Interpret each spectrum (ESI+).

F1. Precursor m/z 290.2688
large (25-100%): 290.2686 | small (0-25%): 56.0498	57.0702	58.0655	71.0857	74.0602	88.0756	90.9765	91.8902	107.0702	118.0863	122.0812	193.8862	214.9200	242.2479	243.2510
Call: C16H36NO3+; most likely C16H35NO3 as [M+H]+. No structure assigned. Class: Organonitrogen compounds. Estimated probability 0.89. Eluted at 258 s.
Peaks:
m/z 56.0498 C3H6N+
m/z 57.0702 C4H9+
m/z 58.0655 C3H8N+
m/z 71.0857 C5H11+
m/z 74.0602 C3H8NO+
m/z 88.0756 C4H10NO+
m/z 107.0702 C4H11O3+ (loss of C12H25N)
m/z 118.0863 C5H12NO2+ (loss of C11H24O)
m/z 122.0812 C4H12NO3+ (loss of C12H24)
m/z 242.2479 C15H32NO+ (loss of CH4O2)
m/z 290.2686 precursor
Candidates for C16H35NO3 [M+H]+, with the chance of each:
N,N-bis(2-hydroxyethyl)dodecan-1-amine oxide, CCCCCCCCCCCC[N+]([O-])(CCO)CCO, p=0.49
not listed, p=0.51

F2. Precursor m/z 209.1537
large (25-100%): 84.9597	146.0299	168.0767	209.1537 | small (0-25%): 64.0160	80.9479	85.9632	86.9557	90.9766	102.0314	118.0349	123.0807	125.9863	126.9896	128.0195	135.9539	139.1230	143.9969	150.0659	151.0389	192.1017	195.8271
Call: Best ion formula, uncertain: C13H21O2+. This spectrum alone may not be enough to confirm it. Much of the strong signal is not assigned to this ion. Eluted at 296 s.

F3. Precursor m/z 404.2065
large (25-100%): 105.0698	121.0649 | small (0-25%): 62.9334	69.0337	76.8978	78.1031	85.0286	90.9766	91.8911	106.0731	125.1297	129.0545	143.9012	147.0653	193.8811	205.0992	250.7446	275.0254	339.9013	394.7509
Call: [M+NH4]+ of C22H26O6; best candidate, uncertain: Cc1ccc(C2OC3COC(c4ccc(C)cc4)OC3C(C(O)CO)O2)cc1. This scan alone may not settle the call. Estimated probability 0.57. Eluted at 266 s.
Peaks:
m/z 69.0337 C4H5O+
m/z 85.0286 C4H5O2+
m/z 105.0698 C8H9+
m/z 121.0649 C8H9O+
m/z 129.0545 C6H9O3+
m/z 147.0653 C6H11O4+
Candidates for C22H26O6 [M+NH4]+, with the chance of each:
Cc1ccc(C2OC3COC(c4ccc(C)cc4)OC3C(C(O)CO)O2)cc1, p=0.57
not listed, p=0.43

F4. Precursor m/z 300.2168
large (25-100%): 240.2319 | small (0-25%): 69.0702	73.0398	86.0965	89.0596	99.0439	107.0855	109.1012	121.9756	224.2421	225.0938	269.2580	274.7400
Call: Best ion formula, uncertain: C16H30NO4+. This spectrum alone may not be enough to confirm it. Estimated probability 0.67. Eluted at 254 s.
Peaks:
m/z 69.0702 C5H9+
m/z 86.0965 C5H12N+
m/z 99.0439 C5H7O2+
m/z 107.0855 C8H11+ (loss of C8H19NO4)
m/z 109.1012 C8H13+ (loss of C8H17NO4)

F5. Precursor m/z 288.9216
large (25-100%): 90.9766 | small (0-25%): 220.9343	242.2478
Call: Reads as inorganic or metal-containing ion. Estimated probability 0.80. Eluted at 255 s.

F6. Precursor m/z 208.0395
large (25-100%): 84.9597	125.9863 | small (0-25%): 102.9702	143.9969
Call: Reads as inorganic or metal-containing ion. Estimated probability 0.80. Eluted at 289 s.

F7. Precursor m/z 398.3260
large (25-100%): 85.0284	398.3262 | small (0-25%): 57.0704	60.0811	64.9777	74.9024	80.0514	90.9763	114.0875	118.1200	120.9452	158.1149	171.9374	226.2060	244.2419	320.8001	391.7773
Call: The ion is C23H44NO4+. Class: Fatty Acyls. This scan alone may not settle the call. Estimated probability 0.98. Eluted at 305 s.
Peaks:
m/z 60.0811 C3H10N+
m/z 85.0284 C4H5O2+
m/z 398.3262 precursor

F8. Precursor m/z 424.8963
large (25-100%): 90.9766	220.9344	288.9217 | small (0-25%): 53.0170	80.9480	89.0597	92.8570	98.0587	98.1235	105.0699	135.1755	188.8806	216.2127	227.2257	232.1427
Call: Low-mass fragments fit 105.0699 C8H9+, 89.0597 C4H9O2+. No confident formula. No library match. Eluted at 285 s.

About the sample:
Organism: Mus sp.
Acquired on: Q Exactive
Preparation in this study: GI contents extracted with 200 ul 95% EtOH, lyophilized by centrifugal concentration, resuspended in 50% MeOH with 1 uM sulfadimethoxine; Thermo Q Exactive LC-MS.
Material: small intestine lumen contents
Data set: Mice GI lumen contents
Tags: Metabolomics, Mice, Mice GI contents
Accession: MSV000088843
